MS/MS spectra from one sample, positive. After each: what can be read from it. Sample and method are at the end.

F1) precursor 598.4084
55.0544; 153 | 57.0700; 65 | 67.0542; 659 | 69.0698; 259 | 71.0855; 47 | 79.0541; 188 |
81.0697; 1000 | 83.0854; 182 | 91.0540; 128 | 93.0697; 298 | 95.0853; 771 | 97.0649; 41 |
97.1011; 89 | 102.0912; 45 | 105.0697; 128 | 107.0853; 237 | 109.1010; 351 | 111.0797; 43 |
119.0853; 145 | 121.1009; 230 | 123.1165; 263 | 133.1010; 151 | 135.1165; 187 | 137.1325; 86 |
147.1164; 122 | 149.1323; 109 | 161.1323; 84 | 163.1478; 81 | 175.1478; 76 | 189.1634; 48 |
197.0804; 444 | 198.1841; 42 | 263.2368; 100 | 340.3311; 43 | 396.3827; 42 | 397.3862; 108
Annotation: Ion C36H56NO6+, likely [M+NH4]+ of C36H52O6; structure open. A better scan would help confirm this. (p = 0.82). Eluted at 543 s.
Peak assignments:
  396.3827 C25H50NO2+
  263.2368 C18H31O+
  198.1841 C12H24NO+
  197.0804 C10H13O4+
  189.1634 C14H21+
  175.1478 C13H19+
  163.1478 C12H19+
  161.1323 C12H17+
  149.1323 C11H17+
  147.1164 C11H15+
  137.1325 C10H17+
  135.1165 C10H15+
  133.1010 C10H13+
  123.1165 C9H15+
  121.1009 C9H13+
  119.0853 C9H11+
  111.0797 C7H11O+
  109.1010 C8H13+
  107.0853 C8H11+
  105.0697 C8H9+
  97.1011 C7H13+
  97.0649 C6H9O+
  95.0853 C7H11+
  93.0697 C7H9+
  91.0540 C7H7+
  83.0854 C6H11+
  81.0697 C6H9+
  79.0541 C6H7+
  71.0855 C5H11+
  69.0698 C5H9+
  67.0542 C5H7+
  57.0700 C4H9+
  55.0544 C4H7+

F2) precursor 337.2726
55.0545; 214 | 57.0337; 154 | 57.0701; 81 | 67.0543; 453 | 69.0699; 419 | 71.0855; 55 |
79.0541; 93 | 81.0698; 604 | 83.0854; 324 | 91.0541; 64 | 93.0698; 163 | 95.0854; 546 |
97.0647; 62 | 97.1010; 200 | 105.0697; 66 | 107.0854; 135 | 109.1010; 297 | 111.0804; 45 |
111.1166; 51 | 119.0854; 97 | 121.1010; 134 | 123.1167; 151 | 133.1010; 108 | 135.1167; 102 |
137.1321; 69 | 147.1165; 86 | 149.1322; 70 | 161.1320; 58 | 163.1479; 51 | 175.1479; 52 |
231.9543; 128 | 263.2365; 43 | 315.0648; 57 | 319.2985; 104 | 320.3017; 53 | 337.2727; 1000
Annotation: A weak lead: MG 18:2, C21H38O4, [M+H-H2O]+. (p = 0.70). Eluted at 534 s.
Peak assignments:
  337.2727 C21H37O3+ (precursor)
  263.2365 C18H31O+
  175.1479 C13H19+
  163.1479 C12H19+
  161.1320 C12H17+
  149.1322 C11H17+
  147.1165 C11H15+
  137.1321 C10H17+
  135.1167 C10H15+
  133.1010 C10H13+
  123.1167 C9H15+
  121.1010 C9H13+
  119.0854 C9H11+
  111.1166 C8H15+
  111.0804 C7H11O+
  109.1010 C8H13+
  107.0854 C8H11+
  105.0697 C8H9+
  97.1010 C7H13+
  97.0647 C6H9O+
  95.0854 C7H11+
  93.0698 C7H9+
  91.0541 C7H7+
  83.0854 C6H11+
  81.0698 C6H9+
  79.0541 C6H7+
  71.0855 C5H11+
  69.0699 C5H9+
  67.0543 C5H7+
  57.0701 C4H9+
  57.0337 C3H5O+
  55.0545 C4H7+

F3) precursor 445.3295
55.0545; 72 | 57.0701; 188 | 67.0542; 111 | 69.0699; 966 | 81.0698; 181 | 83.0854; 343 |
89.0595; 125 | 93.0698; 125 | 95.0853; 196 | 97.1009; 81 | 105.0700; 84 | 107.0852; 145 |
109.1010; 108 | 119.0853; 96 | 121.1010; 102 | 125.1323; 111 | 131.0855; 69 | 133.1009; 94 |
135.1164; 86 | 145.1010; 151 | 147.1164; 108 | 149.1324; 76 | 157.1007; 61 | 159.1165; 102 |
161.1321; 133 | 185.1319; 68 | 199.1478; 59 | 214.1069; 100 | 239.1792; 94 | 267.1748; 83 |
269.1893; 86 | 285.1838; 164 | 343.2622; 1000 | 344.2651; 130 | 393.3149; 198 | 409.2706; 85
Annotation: Ion C28H45O4+, likely [M+H]+ of C28H44O4; structure open. (p = 0.82). Eluted at 537 s.
Peak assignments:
  343.2622 C23H35O2+
  285.1838 C19H25O2+
  269.1893 C19H25O+
  239.1792 C18H23+
  199.1478 C15H19+
  185.1319 C14H17+
  161.1321 C12H17+
  159.1165 C12H15+
  157.1007 C12H13+
  149.1324 C11H17+
  147.1164 C11H15+
  145.1010 C11H13+
  135.1164 C10H15+
  133.1009 C10H13+
  131.0855 C10H11+
  125.1323 C9H17+
  121.1010 C9H13+
  119.0853 C9H11+
  109.1010 C8H13+
  107.0852 C8H11+
  105.0700 C8H9+
  97.1009 C7H13+
  95.0853 C7H11+
  93.0698 C7H9+
  83.0854 C6H11+
  81.0698 C6H9+
  69.0699 C5H9+
  67.0542 C5H7+
  57.0701 C4H9+
  55.0545 C4H7+

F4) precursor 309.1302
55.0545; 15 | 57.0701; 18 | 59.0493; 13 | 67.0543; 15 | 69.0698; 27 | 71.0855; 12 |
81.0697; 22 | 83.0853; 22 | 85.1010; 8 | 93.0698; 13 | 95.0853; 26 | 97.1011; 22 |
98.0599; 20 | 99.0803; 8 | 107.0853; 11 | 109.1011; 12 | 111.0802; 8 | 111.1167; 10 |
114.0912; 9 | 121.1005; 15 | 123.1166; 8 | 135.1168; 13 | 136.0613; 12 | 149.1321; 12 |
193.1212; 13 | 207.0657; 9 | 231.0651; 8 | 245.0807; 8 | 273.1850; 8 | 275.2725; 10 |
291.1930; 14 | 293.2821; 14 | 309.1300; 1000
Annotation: Ion C14H22NaO6+, likely [M+Na]+ of C14H22O6; structure open. (p = 0.73). Eluted at 535 s.
Peak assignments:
  309.1300 C14H22NaO6+ (precursor)
  207.0657 C11H11O4+
  193.1212 C12H17O2+
  149.1321 C11H17+
  135.1168 C10H15+
  123.1166 C9H15+
  121.1005 C9H13+
  111.1167 C8H15+
  111.0802 C7H11O+
  109.1011 C8H13+
  107.0853 C8H11+
  99.0803 C6H11O+
  97.1011 C7H13+
  95.0853 C7H11+
  93.0698 C7H9+
  85.1010 C6H13+
  83.0853 C6H11+
  81.0697 C6H9+
  71.0855 C5H11+
  69.0698 C5H9+
  67.0543 C5H7+
  59.0493 C3H7O+
  57.0701 C4H9+
  55.0545 C4H7+

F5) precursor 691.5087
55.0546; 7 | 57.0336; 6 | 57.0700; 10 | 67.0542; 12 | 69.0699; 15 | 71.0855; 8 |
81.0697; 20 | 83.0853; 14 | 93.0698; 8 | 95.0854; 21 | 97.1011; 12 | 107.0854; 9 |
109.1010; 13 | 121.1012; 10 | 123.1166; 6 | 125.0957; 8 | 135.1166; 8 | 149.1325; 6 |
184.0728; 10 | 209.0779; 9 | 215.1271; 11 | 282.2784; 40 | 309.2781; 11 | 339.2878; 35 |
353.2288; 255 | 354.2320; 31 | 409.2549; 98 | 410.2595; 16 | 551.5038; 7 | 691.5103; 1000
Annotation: Best ion formula, uncertain: C36H71N2O10+. Another ion of the same compound would help confirm this. (p = 0.59). Eluted at 542 s.
Peak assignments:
  691.5103 C36H71N2O10+ (precursor)
  409.2549 C18H37N2O8+
  353.2288 C15H33N2O7+
  339.2878 C21H39O3+
  309.2781 C20H37O2+
  282.2784 C18H36NO+
  215.1271 C11H19O4+
  109.1010 C8H13+
  97.1011 C7H13+
  95.0854 C7H11+
  83.0853 C6H11+
  81.0697 C6H9+
  69.0699 C5H9+
  67.0542 C5H7+
  57.0700 C4H9+

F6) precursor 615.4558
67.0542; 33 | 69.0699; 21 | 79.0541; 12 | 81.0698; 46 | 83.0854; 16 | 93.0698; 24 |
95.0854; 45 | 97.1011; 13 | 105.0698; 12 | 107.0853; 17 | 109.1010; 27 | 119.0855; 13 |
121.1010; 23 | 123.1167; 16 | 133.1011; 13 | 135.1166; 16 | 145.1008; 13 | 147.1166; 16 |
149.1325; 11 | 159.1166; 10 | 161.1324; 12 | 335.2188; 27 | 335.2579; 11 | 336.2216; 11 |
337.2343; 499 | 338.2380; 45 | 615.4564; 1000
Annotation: Ion C36H64NaO6+, likely [M+Na]+ of C36H64O6; structure open. A better scan would help confirm this. (p = 0.75). Eluted at 534 s.
Peak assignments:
  615.4564 C36H64NaO6+ (precursor)
  337.2343 C18H34NaO4+
  335.2188 C18H32NaO4+
  121.1010 C9H13+
  109.1010 C8H13+
  95.0854 C7H11+
  93.0698 C7H9+
  81.0698 C6H9+
  69.0699 C5H9+
  67.0542 C5H7+

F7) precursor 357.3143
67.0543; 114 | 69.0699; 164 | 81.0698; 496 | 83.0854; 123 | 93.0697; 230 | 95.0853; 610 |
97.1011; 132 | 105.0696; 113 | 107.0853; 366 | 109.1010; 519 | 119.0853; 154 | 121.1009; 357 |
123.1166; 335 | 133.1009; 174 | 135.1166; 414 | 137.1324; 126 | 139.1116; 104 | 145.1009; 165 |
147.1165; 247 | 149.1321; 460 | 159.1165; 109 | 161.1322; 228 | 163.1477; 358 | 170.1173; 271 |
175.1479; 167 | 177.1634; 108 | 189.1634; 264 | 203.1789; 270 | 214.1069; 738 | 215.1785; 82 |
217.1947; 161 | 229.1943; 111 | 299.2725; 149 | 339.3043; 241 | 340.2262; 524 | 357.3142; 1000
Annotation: Ion C25H41O+, likely [M+H]+ of C25H40O; structure open. (p = 0.74). Eluted at 539 s.
Peak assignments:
  357.3142 C25H41O+ (precursor)
  339.3043 C25H39+
  299.2725 C22H35+
  229.1943 C17H25+
  217.1947 C16H25+
  215.1785 C16H23+
  203.1789 C15H23+
  189.1634 C14H21+
  177.1634 C13H21+
  175.1479 C13H19+
  163.1477 C12H19+
  161.1322 C12H17+
  159.1165 C12H15+
  149.1321 C11H17+
  147.1165 C11H15+
  145.1009 C11H13+
  139.1116 C9H15O+
  137.1324 C10H17+
  135.1166 C10H15+
  133.1009 C10H13+
  123.1166 C9H15+
  121.1009 C9H13+
  119.0853 C9H11+
  109.1010 C8H13+
  107.0853 C8H11+
  105.0696 C8H9+
  97.1011 C7H13+
  95.0853 C7H11+
  93.0697 C7H9+
  83.0854 C6H11+
  81.0698 C6H9+
  69.0699 C5H9+
  67.0543 C5H7+

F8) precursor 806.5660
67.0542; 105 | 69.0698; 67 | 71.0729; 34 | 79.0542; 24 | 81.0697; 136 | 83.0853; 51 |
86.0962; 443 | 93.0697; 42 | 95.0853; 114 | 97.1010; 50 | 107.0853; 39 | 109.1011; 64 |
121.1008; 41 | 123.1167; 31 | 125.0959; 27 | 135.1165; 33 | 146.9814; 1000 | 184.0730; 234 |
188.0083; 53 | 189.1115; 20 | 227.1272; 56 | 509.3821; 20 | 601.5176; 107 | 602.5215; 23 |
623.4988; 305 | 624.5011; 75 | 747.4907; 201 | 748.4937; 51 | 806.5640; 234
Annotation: Ion C44H82NNaO8P+, likely [M+Na]+ of C44H82NO8P; structure open. (p = 0.84). Eluted at 536 s.
Peak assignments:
  806.5640 C44H82NNaO8P+ (precursor)
  747.4907 C41H73NaO8P+
  227.1272 C12H19O4+
  188.0083 C4H8NNaO4P+
  146.9814 C2H5NaO4P+
  121.1008 C9H13+
  109.1011 C8H13+
  97.1010 C7H13+
  95.0853 C7H11+
  93.0697 C7H9+
  86.0962 C5H12N+
  83.0853 C6H11+
  81.0697 C6H9+
  69.0698 C5H9+
  67.0542 C5H7+

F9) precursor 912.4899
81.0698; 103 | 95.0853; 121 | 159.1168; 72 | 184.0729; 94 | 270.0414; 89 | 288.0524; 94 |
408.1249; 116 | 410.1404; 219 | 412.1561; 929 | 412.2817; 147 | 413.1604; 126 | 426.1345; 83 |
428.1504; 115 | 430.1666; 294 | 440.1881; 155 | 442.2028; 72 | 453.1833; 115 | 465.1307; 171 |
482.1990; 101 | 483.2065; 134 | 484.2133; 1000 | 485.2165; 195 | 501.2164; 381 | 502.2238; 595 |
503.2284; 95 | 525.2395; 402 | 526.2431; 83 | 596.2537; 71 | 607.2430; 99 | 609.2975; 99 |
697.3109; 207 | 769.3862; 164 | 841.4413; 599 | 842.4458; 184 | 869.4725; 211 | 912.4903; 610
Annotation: Fragments with one fitting formula: 159.1168 C12H15+, 95.0853 C7H11+, 81.0698 C6H9+. No confident formula. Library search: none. Eluted at 537 s.

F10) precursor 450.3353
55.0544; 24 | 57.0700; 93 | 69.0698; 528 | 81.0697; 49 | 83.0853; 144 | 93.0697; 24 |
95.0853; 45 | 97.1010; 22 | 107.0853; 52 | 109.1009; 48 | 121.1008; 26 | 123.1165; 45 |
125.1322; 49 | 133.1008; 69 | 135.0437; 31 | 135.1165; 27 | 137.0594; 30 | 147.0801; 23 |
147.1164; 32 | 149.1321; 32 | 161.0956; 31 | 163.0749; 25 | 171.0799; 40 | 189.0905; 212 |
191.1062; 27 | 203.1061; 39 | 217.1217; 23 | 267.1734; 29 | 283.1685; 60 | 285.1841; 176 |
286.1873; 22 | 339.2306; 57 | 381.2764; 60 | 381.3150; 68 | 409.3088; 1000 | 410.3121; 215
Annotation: Candidate ion formulas, none certain: C30H44NO2+ (89% of fragment height). If C30H44NO2+: assigned ions: 409.3088 C28H41O2+, 381.3150 C27H41O+, 339.2306 C23H31O2+, 285.1841 C19H25O2+, 283.1685 C19H23O2+, 189.0905 C12H13O2+, 133.1008 C10H13+, 125.1322 C9H17+, 123.1165 C9H15+, 109.1009 C8H13+, 107.0853 C8H11+, 95.0853 C7H11+, 83.0853 C6H11+, 81.0697 C6H9+, 69.0698 C5H9+, 57.0700 C4H9+. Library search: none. Eluted at 543 s.

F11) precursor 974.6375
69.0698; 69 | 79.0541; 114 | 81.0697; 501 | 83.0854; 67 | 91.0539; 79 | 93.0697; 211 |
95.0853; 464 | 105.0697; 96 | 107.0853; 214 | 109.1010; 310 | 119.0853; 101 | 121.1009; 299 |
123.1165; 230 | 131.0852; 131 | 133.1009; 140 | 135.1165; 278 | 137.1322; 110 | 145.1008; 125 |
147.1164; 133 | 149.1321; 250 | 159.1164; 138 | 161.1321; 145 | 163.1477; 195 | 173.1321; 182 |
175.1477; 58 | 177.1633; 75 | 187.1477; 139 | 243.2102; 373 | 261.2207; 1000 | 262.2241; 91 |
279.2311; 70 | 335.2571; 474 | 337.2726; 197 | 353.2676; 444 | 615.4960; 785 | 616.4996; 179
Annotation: Fragments with one fitting formula: 173.1321 C13H17+, 163.1477 C12H19+, 161.1321 C12H17+, 159.1164 C12H15+, 149.1321 C11H17+, 147.1164 C11H15+, 145.1008 C11H13+, 137.1322 C10H17+, 135.1165 C10H15+, 133.1009 C10H13+, 131.0852 C10H11+, 123.1165 C9H15+, 121.1009 C9H13+, 119.0853 C9H11+, 109.1010 C8H13+, 107.0853 C8H11+, 105.0697 C8H9+, 95.0853 C7H11+, 93.0697 C7H9+, 91.0539 C7H7+, 83.0854 C6H11+, 81.0697 C6H9+, 79.0541 C6H7+, 69.0698 C5H9+. No confident formula. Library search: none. Eluted at 540 s.

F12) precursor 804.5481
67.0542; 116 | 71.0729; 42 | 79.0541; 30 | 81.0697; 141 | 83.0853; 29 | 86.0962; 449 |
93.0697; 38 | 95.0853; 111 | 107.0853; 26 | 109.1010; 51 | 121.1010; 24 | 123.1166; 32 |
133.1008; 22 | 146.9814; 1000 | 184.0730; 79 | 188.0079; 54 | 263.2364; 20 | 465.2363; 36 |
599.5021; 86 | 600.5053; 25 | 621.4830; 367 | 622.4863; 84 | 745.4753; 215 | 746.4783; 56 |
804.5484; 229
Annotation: A weak lead: PC 36:4, C44H80NO8P, [M+Na]+. (p = 0.60). Eluted at 540 s.
Peak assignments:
  804.5484 C44H80NNaO8P+ (precursor)
  745.4753 C41H71NaO8P+
  188.0079 C4H8NNaO4P+
  146.9814 C2H5NaO4P+
  109.1010 C8H13+
  95.0853 C7H11+
  86.0962 C5H12N+
  81.0697 C6H9+
  67.0542 C5H7+

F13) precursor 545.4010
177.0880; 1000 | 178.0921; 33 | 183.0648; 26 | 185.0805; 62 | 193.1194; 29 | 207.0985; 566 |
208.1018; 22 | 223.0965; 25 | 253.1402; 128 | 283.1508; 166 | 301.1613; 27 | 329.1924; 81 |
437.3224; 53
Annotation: Best ion formula, uncertain: C28H58NaO8+. Another ion of the same compound would help confirm this. (p = 0.58). Eluted at 536 s.
Peak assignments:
  329.1924 C15H30NaO6+
  185.0805 C9H13O4+

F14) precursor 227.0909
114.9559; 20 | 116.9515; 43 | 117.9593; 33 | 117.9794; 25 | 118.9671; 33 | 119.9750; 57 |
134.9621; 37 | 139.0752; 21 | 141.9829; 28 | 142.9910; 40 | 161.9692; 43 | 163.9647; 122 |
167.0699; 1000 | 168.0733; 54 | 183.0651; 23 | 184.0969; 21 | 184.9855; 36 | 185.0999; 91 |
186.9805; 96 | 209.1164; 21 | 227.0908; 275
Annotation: Ion C11H15O5+, likely [M+H]+ of C11H14O5; structure open. (p = 0.80). Eluted at 537 s.
Peak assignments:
  227.0908 C11H15O5+ (precursor)
  167.0699 C9H11O3+

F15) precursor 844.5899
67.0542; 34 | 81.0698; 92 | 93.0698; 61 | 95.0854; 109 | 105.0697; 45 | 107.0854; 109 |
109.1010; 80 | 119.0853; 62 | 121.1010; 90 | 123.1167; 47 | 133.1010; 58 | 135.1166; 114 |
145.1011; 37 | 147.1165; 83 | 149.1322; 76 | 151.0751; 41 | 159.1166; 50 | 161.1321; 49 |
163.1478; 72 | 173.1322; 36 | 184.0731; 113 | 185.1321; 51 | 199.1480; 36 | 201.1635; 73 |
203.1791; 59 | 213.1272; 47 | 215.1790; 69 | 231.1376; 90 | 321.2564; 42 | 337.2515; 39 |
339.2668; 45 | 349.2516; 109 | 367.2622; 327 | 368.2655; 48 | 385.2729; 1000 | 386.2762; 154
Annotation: Best ion formula, uncertain: C46H89KNNaO6P+. Another ion of the same compound would help confirm this. (p = 0.64). Eluted at 533 s.
Peak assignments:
  385.2729 C25H37O3+
  367.2622 C25H35O2+
  349.2516 C25H33O+
  339.2668 C24H35O+
  321.2564 C24H33+
  231.1376 C15H19O2+
  215.1790 C16H23+
  213.1272 C15H17O+
  203.1791 C15H23+
  201.1635 C15H21+
  185.1321 C14H17+
  163.1478 C12H19+
  161.1321 C12H17+
  159.1166 C12H15+
  151.0751 C9H11O2+
  149.1322 C11H17+
  147.1165 C11H15+
  135.1166 C10H15+
  133.1010 C10H13+
  123.1167 C9H15+
  121.1010 C9H13+
  119.0853 C9H11+
  109.1010 C8H13+
  107.0854 C8H11+
  105.0697 C8H9+
  95.0854 C7H11+
  93.0698 C7H9+
  81.0698 C6H9+

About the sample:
Source: Alternaria
Instrument: Q Exactive
Sample: method: C18 reverse phase, positive ESI, Q Exactive; time: 3 weeks; material: fungal culture extract; extract: ethyl acetate
Title: Chemical and Genetic Fungal Diversity
Keywords: LCMS, ALTERNARIA
MassIVE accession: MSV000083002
